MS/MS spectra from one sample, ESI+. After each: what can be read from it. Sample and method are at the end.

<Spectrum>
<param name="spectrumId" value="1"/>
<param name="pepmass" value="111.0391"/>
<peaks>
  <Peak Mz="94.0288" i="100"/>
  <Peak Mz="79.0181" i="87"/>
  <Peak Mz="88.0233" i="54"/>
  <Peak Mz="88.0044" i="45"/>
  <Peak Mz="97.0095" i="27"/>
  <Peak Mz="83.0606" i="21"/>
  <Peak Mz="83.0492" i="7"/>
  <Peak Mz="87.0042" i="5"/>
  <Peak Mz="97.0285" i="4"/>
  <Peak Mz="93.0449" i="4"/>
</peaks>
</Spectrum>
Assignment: Unknown. Eluted at 2.5 min.

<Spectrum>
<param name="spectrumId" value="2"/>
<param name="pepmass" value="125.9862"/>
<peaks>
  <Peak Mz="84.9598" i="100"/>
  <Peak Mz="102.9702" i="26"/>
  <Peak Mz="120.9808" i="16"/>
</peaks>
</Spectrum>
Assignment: Probably not a sample metabolite as such: calcium adduct ion, CaC3H4NO2+. Confidence 0.65. Eluted at 2.5 min.

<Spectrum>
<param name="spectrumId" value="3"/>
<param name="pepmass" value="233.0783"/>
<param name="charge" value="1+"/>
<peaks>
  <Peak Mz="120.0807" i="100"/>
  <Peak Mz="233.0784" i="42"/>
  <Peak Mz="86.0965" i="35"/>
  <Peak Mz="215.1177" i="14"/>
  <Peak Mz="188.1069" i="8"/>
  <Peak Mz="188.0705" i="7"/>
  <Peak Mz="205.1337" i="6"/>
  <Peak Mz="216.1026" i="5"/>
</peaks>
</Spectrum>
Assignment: Small ions: 86.0965 C5H12N+. Often a marker: 86.0965 (leucine or isoleucine immonium); isomers are possible. Eluted at 2.7 min.

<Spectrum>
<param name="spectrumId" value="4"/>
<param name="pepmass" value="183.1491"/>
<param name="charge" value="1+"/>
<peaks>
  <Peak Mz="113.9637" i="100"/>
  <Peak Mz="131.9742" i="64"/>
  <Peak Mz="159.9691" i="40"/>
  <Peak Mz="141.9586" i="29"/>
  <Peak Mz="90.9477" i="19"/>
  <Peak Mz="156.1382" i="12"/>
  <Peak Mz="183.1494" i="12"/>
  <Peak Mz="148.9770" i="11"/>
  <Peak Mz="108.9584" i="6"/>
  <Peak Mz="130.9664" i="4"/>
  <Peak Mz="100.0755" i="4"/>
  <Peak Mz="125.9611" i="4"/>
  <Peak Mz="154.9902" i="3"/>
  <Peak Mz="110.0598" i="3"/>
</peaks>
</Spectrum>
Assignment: Neutral losses: HCN to 156.1382. Tentative composition C10H19N2O+. This scan alone may not settle the call. Much of the strong signal is not assigned to this ion. Eluted at 2.8 min.

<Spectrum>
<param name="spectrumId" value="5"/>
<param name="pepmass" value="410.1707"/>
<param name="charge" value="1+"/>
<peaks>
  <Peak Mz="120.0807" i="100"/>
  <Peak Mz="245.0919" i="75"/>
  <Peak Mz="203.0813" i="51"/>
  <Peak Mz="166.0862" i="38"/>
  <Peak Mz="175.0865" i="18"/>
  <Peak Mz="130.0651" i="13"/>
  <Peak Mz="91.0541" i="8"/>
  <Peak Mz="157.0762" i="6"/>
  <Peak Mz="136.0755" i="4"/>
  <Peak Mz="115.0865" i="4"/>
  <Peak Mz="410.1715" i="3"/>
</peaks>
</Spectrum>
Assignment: Ion C22H24N3O5+, likely [M+H]+ of C22H23N3O5; structure open. Confidence 0.81. Eluted at 2.8 min.
Chance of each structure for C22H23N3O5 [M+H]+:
17% O=C(CC1NC(=O)C(Cc2ccccc2)NC1=O)NC(Cc1ccccc1)C(=O)O (in silico)
83% something else

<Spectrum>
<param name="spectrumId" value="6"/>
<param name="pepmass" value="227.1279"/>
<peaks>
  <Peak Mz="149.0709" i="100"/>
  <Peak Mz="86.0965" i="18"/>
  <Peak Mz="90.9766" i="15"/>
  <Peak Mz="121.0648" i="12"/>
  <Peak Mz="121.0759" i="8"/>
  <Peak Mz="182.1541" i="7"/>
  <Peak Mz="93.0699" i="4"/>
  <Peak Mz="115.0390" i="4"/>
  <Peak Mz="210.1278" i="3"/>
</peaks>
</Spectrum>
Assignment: Small ions: 121.0759 C7H9N2+, 121.0648 C8H9O+, 86.0965 C5H12N+. Often a marker: 86.0965 (leucine or isoleucine immonium); isomers are possible. Eluted at 2.8 min.

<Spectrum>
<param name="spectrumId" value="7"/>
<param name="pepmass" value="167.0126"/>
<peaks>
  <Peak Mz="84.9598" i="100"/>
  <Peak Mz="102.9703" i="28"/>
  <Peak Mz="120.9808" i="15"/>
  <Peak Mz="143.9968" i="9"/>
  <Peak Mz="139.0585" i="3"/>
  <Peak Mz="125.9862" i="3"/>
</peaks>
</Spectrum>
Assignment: Likely inorganic or metal-containing ion. Confidence 0.80. Eluted at 2.8 min.

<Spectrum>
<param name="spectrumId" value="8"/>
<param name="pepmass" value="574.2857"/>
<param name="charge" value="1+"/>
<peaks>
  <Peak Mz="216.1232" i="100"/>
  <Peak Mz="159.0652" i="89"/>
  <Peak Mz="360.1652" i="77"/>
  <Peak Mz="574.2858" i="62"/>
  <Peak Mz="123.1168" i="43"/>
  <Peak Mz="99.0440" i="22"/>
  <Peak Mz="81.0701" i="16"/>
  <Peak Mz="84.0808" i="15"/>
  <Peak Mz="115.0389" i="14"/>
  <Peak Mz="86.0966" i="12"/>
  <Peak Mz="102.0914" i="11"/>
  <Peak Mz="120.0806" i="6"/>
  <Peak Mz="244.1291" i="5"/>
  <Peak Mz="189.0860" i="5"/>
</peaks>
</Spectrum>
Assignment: Tentative composition C27H44NO12+. Confidence 0.78. Eluted at 2.9 min.

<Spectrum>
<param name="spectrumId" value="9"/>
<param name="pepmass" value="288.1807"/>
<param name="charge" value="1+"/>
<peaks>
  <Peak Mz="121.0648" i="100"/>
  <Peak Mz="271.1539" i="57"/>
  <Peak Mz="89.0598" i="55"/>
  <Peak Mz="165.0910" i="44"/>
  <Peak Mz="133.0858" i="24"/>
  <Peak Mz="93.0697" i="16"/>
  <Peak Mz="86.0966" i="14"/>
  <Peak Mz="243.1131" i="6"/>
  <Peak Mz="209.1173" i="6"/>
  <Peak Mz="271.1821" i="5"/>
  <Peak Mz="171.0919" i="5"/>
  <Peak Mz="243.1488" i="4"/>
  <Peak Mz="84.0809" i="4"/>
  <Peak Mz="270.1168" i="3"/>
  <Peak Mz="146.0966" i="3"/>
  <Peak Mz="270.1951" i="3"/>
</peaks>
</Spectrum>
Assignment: Neutral losses: NH3 to 271.1539. Likely 2-[2-[2-(2-phenoxyethoxy)ethoxy]ethoxy]ethanol, OCCOCCOCCOCCOc1ccccc1 (C14H22O5, [M+NH4]+). Confidence 0.74. Eluted at 2.9 min.
Chance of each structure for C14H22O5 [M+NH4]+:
74% 2-[2-[2-(2-phenoxyethoxy)ethoxy]ethoxy]ethanol, OCCOCCOCCOCCOc1ccccc1
26% something else

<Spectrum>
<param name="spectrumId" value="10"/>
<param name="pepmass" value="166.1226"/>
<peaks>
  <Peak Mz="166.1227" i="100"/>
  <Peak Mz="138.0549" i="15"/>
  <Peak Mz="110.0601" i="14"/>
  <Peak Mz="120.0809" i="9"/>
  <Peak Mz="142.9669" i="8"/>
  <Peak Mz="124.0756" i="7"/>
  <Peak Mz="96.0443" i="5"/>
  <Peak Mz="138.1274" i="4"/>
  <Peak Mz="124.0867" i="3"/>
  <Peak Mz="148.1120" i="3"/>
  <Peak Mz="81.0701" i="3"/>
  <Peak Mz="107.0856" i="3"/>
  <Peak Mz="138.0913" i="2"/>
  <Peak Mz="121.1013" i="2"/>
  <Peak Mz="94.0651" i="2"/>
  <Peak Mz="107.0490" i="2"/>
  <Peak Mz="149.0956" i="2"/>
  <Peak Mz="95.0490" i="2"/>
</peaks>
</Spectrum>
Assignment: Neutral losses: CO to 138.1274, C3H6 to 124.0756, C2H6O to 120.0809, C4H8 to 110.0601. The ion is C10H16NO+. Confidence 0.99. Eluted at 3.0 min.

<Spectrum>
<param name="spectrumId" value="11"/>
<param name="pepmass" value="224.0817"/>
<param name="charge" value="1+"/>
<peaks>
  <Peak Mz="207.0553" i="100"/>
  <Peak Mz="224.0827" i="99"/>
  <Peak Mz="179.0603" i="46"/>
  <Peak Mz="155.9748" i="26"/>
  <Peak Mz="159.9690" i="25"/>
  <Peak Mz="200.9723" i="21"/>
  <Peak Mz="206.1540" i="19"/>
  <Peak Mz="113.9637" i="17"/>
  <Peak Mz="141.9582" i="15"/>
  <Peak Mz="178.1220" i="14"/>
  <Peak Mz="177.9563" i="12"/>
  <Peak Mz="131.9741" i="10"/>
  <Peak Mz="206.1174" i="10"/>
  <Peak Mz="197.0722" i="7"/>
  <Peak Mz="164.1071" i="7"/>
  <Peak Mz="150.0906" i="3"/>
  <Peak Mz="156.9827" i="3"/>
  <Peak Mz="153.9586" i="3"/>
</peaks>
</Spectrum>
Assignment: Neutral losses: NH3 to 207.0553, CH3NO to 179.0603. [M+H]+ of C13H9N3O; best candidate, uncertain: phenazine-1-carboxamide, NC(=O)c1cccc2nc3ccccc3nc12. Eluted at 3.0 min.

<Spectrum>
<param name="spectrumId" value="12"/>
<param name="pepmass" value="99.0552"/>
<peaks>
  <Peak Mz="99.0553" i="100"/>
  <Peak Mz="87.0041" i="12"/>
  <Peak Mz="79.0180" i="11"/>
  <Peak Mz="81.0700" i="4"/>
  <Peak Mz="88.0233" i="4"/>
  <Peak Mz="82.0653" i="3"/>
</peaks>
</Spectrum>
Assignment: The ion is C4H7N2O+. This scan alone may not settle the call. Eluted at 3.0 min.

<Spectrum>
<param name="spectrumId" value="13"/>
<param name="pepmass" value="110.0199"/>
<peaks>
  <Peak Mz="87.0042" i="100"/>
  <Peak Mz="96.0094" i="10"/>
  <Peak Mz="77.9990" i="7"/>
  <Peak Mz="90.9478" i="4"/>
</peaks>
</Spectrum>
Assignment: Probably not a sample metabolite as such: magnesium adduct ion, MgC2H4N3O+. Confidence 0.92. Eluted at 3.0 min.

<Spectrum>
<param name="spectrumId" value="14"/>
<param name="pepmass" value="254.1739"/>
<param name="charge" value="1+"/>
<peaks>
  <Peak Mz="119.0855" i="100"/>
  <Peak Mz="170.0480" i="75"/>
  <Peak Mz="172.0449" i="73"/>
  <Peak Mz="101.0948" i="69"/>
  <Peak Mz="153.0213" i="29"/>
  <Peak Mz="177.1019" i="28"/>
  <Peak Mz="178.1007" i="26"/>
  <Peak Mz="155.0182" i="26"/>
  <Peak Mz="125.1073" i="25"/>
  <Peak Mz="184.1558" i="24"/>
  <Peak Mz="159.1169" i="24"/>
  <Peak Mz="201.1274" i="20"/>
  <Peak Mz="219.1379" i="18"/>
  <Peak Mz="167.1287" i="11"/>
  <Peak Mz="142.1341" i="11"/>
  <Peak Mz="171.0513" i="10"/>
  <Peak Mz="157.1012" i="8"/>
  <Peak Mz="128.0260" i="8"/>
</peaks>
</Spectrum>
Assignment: Neutral losses: H2O + NH3 to 219.1379. Small ions: 167.1287 C8H15N4+, 119.0855 C9H11+. Eluted at 3.0 min.

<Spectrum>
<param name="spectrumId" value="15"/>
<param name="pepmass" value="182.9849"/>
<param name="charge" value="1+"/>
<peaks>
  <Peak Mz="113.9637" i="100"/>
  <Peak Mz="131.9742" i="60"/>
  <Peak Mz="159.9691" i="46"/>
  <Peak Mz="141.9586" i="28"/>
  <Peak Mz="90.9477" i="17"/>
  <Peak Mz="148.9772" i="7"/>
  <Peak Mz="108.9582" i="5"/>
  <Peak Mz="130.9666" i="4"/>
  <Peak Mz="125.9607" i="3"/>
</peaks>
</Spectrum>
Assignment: Likely inorganic or metal-containing ion. Confidence 0.80. Eluted at 3.1 min.

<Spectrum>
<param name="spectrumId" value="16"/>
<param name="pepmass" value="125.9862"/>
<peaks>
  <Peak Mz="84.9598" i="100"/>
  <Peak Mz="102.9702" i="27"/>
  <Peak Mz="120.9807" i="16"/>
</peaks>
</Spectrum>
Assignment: Probably not a sample metabolite as such: calcium adduct ion, CaC3H4NO2+. Confidence 0.65. Eluted at 3.1 min.

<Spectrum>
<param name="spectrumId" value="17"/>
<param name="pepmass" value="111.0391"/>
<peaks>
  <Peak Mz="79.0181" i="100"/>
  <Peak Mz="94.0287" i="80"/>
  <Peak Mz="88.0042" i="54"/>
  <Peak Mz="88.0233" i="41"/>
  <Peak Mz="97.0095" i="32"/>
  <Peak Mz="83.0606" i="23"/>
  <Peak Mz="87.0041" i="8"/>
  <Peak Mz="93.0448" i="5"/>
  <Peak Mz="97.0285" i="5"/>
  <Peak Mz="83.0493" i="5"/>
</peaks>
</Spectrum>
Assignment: No annotation. Eluted at 3.2 min.

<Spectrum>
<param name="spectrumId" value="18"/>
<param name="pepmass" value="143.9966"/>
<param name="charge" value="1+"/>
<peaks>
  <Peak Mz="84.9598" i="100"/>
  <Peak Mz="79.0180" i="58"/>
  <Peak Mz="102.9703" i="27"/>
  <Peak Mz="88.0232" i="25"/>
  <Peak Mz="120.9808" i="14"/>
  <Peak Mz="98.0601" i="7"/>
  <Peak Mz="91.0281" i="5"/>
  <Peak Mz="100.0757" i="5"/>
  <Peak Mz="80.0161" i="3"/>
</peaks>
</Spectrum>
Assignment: Probably not a sample metabolite as such: calcium adduct ion, CaC3H6NO3+. Confidence 0.58. Eluted at 3.2 min.

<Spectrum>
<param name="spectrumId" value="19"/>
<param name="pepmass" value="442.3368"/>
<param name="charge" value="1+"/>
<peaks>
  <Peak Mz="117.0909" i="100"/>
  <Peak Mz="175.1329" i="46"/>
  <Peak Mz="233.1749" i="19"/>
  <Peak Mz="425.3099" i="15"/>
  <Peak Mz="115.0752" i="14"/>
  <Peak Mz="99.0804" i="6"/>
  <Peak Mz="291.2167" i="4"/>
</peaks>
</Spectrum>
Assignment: Neutral losses: NH3 to 425.3099. Likely PPG (7), CC(O)COC(C)COC(C)COC(C)COC(C)COC(C)COC(C)CO (C21H44O8, [M+NH4]+). Confidence 0.76. Eluted at 3.4 min.
Chance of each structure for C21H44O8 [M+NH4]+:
76% PPG (7), CC(O)COC(C)COC(C)COC(C)COC(C)COC(C)COC(C)CO
4% CC(O)COCC(C)OCC(C)OCC(C)OCC(C)OCC(C)OCC(C)O
20% something else

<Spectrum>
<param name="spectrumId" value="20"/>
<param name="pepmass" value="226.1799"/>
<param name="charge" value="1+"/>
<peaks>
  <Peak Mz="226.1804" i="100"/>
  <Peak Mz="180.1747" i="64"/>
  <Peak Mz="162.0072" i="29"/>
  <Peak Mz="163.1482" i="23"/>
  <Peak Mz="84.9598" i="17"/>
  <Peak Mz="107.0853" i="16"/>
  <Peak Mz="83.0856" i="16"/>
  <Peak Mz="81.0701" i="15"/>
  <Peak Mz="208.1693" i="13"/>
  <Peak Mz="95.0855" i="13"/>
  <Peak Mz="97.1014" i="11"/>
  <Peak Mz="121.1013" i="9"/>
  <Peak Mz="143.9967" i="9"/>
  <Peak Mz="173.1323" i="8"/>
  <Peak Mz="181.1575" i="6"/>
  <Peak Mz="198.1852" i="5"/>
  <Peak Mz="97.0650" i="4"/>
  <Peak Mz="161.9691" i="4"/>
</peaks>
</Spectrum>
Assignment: Neutral losses: H2O to 208.1693, CH2O2 to 180.1747. Tentative composition C13H24NO2+. Confidence 0.80. Eluted at 3.4 min.

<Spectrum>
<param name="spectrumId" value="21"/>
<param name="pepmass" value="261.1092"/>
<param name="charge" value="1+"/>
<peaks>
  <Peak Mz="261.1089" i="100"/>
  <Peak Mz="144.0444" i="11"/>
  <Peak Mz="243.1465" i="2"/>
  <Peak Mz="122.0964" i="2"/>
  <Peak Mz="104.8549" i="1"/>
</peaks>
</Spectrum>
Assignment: The ion is C13H18NaO4+. Another ion of the same compound would help confirm this. Eluted at 3.5 min.

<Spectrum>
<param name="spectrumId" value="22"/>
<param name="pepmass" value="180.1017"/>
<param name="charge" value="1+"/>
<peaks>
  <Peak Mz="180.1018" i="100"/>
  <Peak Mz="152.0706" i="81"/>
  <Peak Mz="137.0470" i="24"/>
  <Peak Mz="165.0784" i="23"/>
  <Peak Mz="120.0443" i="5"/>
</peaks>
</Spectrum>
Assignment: Neutral losses: C2H4 to 152.0706. [M+H]+ of C10H13NO2; best candidate, uncertain: ethyl 4-(methylamino)benzoate, CCOC(=O)c1ccc(NC)cc1. Likely class: Benzene and substituted derivatives. Confidence 0.54. Eluted at 3.6 min.
Chance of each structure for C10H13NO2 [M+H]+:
54% ethyl 4-(methylamino)benzoate, CCOC(=O)c1ccc(NC)cc1
46% something else

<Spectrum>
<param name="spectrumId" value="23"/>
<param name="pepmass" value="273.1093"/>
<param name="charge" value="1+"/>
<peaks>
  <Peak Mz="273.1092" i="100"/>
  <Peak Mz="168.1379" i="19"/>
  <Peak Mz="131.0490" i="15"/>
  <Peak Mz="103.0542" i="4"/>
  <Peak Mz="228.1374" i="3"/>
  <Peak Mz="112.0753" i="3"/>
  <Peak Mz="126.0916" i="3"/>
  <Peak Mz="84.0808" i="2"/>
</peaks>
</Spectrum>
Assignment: Small ions: 126.0916 C7H12NO+, 103.0542 C8H7+, 84.0808 C5H10N+. Formula candidates: C12H21N2OS2+ 0.18. Eluted at 3.7 min.

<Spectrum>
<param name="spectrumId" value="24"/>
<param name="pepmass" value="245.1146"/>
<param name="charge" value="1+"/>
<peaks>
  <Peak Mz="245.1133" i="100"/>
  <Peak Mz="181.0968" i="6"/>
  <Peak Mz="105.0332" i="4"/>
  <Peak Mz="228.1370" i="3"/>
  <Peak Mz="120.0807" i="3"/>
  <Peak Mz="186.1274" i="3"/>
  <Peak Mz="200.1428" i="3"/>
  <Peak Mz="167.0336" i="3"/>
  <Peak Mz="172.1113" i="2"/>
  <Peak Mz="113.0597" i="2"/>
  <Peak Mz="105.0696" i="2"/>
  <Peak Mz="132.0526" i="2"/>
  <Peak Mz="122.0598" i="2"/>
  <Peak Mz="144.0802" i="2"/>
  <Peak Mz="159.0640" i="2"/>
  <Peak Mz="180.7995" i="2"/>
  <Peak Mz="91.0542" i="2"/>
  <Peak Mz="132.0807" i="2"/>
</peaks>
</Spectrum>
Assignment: Small ions: 122.0598 C7H8NO+, 120.0807 C8H10N+, 113.0597 C6H9O2+, 105.0696 C8H9+, 91.0542 C7H7+. Often a marker: 120.0807 (phenylalanine immonium), 91.0542 (benzyl or tropylium); isomers are possible. Eluted at 3.7 min.

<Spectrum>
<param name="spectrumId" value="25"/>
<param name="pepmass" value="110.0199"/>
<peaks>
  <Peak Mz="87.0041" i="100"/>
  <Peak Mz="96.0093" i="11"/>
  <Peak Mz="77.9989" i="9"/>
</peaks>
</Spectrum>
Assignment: Probably not a sample metabolite as such: magnesium adduct ion, MgC2H4N3O+. Confidence 0.92. Eluted at 3.7 min.

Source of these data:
Source: Homo sapiens
Instrument: Q Exactive
Extract: methanol-water (1:1)
Material: tooth powder
Method: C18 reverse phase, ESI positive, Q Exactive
Clinical group: no disease reported
Title: phase2 1000 teeth
